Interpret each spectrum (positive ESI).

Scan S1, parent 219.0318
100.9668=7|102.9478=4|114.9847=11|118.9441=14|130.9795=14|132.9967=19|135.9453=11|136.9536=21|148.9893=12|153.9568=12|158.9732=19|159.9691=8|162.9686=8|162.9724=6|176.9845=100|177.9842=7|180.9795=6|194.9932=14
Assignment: Likely inorganic or metal-containing ion. Elutes at 17.2 min.

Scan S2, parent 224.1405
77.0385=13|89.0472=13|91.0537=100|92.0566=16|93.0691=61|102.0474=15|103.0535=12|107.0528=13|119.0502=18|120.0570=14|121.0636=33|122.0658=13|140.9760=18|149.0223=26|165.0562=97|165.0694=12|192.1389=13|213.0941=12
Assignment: No confident match or formula. Elutes at 19.9 min.

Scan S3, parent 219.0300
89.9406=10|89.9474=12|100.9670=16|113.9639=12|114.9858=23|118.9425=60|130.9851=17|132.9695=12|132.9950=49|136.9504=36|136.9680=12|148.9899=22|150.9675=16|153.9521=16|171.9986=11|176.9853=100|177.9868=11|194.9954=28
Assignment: Likely inorganic or metal-containing ion. A better scan would help confirm this. Elutes at 18.7 min.

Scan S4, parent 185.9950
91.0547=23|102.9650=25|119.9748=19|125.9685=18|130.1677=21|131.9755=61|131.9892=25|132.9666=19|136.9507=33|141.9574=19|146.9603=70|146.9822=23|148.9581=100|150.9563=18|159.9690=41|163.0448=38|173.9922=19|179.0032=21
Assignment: Neutral losses: H2O + NH3 to 150.9563. Elutes at 17.6 min.

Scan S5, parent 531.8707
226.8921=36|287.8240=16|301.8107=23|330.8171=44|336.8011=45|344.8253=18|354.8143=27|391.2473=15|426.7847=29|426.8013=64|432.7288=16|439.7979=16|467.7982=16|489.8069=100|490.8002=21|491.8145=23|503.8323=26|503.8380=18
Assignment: Neutral losses: C2H4 to 503.8380, C2H4 to 503.8323. Elutes at 17.2 min.

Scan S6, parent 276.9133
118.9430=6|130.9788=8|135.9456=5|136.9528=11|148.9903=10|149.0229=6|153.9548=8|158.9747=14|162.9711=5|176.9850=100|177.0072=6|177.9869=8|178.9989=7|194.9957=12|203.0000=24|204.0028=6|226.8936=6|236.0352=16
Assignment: Probably not a sample metabolite as such: iron adduct ion, FeC6H5O7S+. A better scan would help confirm this. Elutes at 17.2 min.

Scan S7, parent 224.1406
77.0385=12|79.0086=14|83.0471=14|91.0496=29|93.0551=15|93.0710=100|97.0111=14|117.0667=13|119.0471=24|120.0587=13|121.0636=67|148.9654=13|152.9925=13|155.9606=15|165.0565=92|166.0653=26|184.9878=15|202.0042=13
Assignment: By mass alone: 93.0710 C7H9+. Elutes at 18.8 min.

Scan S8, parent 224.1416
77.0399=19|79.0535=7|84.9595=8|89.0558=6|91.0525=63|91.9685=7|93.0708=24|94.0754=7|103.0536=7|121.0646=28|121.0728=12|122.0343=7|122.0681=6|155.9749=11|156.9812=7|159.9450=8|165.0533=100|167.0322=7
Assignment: By mass alone: 93.0708 C7H9+. Formula candidates: C11H18N3O2+ 0.29. Elutes at 17.5 min.

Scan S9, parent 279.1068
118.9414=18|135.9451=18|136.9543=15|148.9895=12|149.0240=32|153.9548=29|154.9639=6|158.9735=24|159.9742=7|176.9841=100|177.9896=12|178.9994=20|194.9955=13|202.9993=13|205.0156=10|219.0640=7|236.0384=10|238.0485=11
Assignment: Likely metal adduct ion. Elutes at 17.6 min.
